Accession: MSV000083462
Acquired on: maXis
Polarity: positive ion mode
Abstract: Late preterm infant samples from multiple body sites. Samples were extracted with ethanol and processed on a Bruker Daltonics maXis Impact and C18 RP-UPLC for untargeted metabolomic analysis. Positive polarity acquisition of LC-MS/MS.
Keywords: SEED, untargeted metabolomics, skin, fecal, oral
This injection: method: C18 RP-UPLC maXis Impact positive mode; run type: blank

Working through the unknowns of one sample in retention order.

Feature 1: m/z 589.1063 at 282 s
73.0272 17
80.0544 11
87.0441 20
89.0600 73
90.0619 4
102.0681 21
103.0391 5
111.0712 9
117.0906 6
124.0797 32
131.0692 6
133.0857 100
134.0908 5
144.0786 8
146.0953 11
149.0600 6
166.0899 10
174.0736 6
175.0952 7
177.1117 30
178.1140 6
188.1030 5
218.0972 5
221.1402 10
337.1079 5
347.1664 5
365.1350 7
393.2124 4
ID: Fragments with one fitting formula: 89.0600 C4H9O2+, 87.0441 C4H7O2+, 73.0272 C3H5O2+.

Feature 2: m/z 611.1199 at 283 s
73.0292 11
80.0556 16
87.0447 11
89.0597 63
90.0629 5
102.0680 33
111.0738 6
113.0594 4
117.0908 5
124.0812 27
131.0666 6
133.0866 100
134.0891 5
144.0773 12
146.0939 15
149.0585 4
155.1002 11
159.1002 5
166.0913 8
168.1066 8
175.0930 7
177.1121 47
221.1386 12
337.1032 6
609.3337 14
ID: Fragments with one fitting formula: 89.0597 C4H9O2+, 87.0447 C4H7O2+, 73.0292 C3H5O2+.

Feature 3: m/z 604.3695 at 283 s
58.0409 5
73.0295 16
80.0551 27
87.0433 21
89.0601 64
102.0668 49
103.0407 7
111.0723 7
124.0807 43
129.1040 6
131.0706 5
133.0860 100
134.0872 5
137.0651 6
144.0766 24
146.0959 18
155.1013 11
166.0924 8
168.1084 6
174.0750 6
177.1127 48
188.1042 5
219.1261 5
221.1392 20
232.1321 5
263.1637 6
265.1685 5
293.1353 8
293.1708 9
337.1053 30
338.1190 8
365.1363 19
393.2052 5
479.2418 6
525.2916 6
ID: Fragments with one fitting formula: 89.0601 C4H9O2+, 87.0433 C4H7O2+, 73.0295 C3H5O2+.

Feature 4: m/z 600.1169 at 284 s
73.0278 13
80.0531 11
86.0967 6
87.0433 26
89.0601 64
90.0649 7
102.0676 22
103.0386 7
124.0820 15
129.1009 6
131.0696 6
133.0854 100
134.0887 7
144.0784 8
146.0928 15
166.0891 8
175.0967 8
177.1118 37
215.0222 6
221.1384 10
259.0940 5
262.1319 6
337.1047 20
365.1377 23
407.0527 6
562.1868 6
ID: Fragments with one fitting formula: 103.0386 C4H7O3+, 89.0601 C4H9O2+, 87.0433 C4H7O2+, 86.0967 C5H12N+, 73.0278 C3H5O2+.

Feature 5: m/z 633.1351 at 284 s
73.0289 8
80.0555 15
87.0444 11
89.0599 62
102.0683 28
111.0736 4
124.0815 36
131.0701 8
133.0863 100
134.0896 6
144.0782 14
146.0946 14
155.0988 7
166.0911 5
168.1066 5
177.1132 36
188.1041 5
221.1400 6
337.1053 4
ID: Fragments with one fitting formula: 89.0599 C4H9O2+, 87.0444 C4H7O2+, 73.0289 C3H5O2+.

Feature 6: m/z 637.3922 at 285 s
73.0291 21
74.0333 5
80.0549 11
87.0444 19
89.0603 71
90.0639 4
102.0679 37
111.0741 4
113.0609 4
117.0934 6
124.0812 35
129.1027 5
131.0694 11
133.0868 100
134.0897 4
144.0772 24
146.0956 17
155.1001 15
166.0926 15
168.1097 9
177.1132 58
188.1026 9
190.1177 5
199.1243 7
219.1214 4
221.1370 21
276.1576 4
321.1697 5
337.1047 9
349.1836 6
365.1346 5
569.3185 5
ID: Fragments with one fitting formula: 89.0603 C4H9O2+, 87.0444 C4H7O2+, 73.0291 C3H5O2+.

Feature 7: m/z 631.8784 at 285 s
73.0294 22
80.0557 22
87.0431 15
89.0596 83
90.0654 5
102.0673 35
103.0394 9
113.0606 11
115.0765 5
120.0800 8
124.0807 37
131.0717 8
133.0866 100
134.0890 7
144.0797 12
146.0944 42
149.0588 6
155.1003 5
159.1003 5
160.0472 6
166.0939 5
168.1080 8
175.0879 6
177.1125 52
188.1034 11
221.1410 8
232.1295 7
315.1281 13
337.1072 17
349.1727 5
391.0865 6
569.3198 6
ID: Fragments with one fitting formula: 89.0596 C4H9O2+, 87.0431 C4H7O2+, 73.0294 C3H5O2+.

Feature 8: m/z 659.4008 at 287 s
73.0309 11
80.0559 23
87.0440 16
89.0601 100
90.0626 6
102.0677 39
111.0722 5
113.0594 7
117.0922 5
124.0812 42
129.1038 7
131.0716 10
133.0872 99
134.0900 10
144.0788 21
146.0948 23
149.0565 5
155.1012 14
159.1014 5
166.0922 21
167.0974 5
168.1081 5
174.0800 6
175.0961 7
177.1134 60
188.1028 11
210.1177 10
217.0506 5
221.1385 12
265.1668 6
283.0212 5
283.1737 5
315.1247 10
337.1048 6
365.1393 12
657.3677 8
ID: Fragments with one fitting formula: 89.0601 C4H9O2+, 87.0440 C4H7O2+.

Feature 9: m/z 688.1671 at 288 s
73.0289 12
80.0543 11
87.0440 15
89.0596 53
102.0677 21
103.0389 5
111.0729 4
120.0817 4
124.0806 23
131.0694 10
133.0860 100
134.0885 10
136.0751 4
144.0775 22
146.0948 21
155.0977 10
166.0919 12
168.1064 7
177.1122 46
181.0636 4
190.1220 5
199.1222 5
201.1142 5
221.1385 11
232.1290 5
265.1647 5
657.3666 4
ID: Fragments with one fitting formula: 103.0389 C4H7O3+, 89.0596 C4H9O2+, 87.0440 C4H7O2+, 73.0289 C3H5O2+.

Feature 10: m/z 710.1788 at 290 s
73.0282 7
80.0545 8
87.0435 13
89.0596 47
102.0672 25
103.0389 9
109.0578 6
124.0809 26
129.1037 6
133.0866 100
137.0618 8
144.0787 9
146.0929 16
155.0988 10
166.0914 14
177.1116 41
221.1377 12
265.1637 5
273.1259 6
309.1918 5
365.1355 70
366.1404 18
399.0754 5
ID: Fragments with one fitting formula: 103.0389 C4H7O3+, 89.0596 C4H9O2+, 87.0435 C4H7O2+, 73.0282 C3H5O2+.

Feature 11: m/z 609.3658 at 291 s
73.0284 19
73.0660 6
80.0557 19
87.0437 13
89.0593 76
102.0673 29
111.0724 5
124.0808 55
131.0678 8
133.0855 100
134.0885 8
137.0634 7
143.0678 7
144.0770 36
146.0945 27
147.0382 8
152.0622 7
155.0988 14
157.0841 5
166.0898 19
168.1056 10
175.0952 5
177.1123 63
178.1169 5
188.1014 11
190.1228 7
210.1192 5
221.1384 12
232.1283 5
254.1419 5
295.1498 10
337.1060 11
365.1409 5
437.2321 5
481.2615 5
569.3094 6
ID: Fragments with one fitting formula: 89.0593 C4H9O2+, 87.0437 C4H7O2+, 73.0284 C3H5O2+.

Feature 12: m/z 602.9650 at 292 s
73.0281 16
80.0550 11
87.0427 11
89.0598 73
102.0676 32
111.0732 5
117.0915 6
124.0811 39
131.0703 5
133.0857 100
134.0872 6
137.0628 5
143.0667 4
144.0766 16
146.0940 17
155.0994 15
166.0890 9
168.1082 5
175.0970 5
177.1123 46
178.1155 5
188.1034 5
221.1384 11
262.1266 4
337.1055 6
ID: Fragments with one fitting formula: 89.0598 C4H9O2+, 87.0427 C4H7O2+, 73.0281 C3H5O2+.

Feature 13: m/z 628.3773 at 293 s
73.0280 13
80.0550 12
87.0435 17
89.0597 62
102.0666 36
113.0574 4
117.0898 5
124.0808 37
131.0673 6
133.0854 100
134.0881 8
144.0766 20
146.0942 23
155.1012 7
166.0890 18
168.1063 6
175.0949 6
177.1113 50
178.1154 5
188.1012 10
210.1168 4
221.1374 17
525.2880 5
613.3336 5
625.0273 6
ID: Fragments with one fitting formula: 89.0597 C4H9O2+, 87.0435 C4H7O2+, 73.0280 C3H5O2+.

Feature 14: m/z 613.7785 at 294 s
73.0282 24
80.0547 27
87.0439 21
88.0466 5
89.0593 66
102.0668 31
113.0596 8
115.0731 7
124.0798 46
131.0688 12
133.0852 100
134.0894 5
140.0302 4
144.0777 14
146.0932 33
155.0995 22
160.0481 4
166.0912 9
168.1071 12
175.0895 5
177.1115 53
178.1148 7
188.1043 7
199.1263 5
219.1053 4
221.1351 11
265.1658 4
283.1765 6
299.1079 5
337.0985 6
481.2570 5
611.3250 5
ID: Fragments with one fitting formula: 89.0593 C4H9O2+, 87.0439 C4H7O2+, 73.0282 C3H5O2+.

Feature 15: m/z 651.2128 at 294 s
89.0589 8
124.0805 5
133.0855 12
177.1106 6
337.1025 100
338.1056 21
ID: Ion formula probably C36H36NaO10+. A better scan would help confirm this. Confidence 0.62.

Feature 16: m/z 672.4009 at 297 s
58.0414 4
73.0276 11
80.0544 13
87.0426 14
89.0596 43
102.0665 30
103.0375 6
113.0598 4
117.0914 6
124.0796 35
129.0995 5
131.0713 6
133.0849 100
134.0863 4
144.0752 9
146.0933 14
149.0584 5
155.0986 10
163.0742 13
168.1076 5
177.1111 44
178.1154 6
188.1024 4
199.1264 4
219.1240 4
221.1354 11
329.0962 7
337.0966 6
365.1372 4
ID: Fragments with one fitting formula: 144.0752 C5H10N3O2+, 103.0375 C4H7O3+, 89.0596 C4H9O2+, 87.0426 C4H7O2+, 73.0276 C3H5O2+.
